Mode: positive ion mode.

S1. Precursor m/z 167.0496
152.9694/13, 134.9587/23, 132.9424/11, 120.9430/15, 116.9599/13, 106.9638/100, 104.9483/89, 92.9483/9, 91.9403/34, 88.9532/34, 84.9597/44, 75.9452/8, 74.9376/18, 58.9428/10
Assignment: Likely inorganic or metal-containing ion. The spectrum may be mixed. Retention time: 9.7 min. CE 32.

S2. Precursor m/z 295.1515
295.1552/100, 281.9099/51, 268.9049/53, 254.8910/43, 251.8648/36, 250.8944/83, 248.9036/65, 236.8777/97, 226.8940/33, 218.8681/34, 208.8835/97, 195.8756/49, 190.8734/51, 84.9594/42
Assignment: Likely inorganic or metal-containing ion. The spectrum may be mixed. Retention time: 9.7 min. CE 32.

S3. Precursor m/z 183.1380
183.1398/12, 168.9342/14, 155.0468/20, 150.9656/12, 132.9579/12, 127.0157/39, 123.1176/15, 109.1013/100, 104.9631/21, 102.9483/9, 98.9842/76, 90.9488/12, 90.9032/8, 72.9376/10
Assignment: Ion formula probably C11H19O2+. The call may need more than this one scan. Some main peaks are unassigned, so the spectrum may be mixed. The spectrum may be mixed. Retention time: 9.7 min. CE 32.

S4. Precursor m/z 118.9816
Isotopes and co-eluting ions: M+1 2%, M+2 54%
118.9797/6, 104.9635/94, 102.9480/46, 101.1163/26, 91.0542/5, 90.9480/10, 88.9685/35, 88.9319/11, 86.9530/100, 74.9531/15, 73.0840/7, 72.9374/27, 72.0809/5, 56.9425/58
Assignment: Likely inorganic or metal-containing ion. Retention time: 9.7 min. CE 32.

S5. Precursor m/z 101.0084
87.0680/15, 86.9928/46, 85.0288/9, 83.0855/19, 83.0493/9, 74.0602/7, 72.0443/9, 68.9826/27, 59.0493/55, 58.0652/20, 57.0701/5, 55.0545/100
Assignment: No annotation. The spectrum may be mixed. Retention time: 9.7 min. CE 32.

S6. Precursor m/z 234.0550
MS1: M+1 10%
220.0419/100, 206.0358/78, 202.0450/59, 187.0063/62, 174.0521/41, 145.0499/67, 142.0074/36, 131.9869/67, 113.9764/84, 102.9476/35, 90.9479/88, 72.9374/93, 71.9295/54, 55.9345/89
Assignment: Likely iron adduct ion: FeC8H18O4+. Retention time: 9.7 min. CE 32.

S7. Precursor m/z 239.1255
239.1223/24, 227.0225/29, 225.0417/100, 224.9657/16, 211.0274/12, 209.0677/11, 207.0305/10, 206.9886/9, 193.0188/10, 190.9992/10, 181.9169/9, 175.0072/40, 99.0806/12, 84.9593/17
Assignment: Likely siloxane background ion. The spectrum may be mixed. Retention time: 9.7 min. CE 32.

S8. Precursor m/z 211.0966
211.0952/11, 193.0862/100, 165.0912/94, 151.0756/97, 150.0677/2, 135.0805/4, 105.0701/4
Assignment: [M+H]+ of C11H14O4; a weak lead is 3-(3,5-dimethoxyphenyl)propanoic acid, COc1cc(CCC(=O)O)cc(OC)c1 or something close to it. Class: Phenylpropanoic acids. The spectrum may be mixed. Retention time: 9.7 min. CE 32.
Chance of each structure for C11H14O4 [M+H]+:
- 3-(3,5-dimethoxyphenyl)propanoic acid, COc1cc(CCC(=O)O)cc(OC)c1 0.38
- not listed 0.62
Assigned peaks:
- m/z 151.0756 C9H11O2+
- m/z 165.0912 C10H13O2+
- m/z 193.0862 C11H13O3+
- m/z 211.0952 C11H15O4+ (precursor)

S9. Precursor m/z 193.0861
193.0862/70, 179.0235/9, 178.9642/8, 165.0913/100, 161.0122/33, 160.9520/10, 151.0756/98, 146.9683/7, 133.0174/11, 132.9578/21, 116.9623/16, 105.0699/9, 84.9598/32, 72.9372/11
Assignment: Tentatively 3-(3,5-dimethoxyphenyl)propanoic acid, COc1cc(CCC(=O)O)cc(OC)c1 (C11H14O4, [M+H-H2O]+). The spectrum may be mixed. Retention time: 9.7 min. CE 32.
Chance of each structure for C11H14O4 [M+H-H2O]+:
- 3-(3,5-dimethoxyphenyl)propanoic acid, COc1cc(CCC(=O)O)cc(OC)c1 0.67
- not listed 0.33
Assigned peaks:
- m/z 105.0699 C8H9+
- m/z 151.0756 C9H11O2+
- m/z 165.0913 C10H13O2+
- m/z 193.0862 C11H13O3+ (precursor)

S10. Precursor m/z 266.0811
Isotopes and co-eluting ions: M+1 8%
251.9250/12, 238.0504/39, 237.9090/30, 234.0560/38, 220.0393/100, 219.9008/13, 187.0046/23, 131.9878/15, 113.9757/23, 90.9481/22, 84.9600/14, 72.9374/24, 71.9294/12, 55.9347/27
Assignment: Likely iron adduct ion: FeC9H22O5+. Retention time: 9.7 min. CE 32.

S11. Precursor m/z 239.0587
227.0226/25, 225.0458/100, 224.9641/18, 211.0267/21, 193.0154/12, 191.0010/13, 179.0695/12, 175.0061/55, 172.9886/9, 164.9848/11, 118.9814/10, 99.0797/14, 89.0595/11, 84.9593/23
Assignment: By mass alone: 89.0595 C4H9O2+. The spectrum may be mixed. Retention time: 9.7 min. CE 32.

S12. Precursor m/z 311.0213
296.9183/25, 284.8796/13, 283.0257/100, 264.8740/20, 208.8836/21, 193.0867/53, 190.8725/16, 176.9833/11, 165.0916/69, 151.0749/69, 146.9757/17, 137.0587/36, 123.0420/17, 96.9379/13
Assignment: Neutral losses: CO to 283.0257. The spectrum may be mixed. Retention time: 9.7 min. CE 32.

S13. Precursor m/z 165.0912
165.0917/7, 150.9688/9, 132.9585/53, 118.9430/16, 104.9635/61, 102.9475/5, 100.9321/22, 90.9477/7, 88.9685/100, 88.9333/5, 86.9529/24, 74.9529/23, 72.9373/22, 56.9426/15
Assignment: The ion is C10H13O2+. May be an in-source fragment. Some main peaks are unassigned, so the spectrum may be mixed. The spectrum may be mixed. Retention time: 9.7 min. CE 32.

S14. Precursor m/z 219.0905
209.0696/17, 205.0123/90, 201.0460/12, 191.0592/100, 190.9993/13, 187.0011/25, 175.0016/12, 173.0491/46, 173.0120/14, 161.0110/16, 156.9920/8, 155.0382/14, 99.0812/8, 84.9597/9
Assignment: Neutral losses: C2H4 to 191.0592, C2H6O to 173.0491. The spectrum may be mixed. Retention time: 9.7 min. CE 32.

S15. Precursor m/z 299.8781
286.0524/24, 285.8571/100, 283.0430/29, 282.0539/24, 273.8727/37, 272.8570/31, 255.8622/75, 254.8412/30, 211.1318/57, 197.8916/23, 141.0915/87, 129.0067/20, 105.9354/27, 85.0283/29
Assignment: By mass alone: 85.0283 C4H5O2+. The spectrum may be mixed. Retention time: 9.7 min. CE 32.

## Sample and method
Organism: Homo sapiens
Acquired on: Thermo Q Exactive HF-X Orbitrap
Sample: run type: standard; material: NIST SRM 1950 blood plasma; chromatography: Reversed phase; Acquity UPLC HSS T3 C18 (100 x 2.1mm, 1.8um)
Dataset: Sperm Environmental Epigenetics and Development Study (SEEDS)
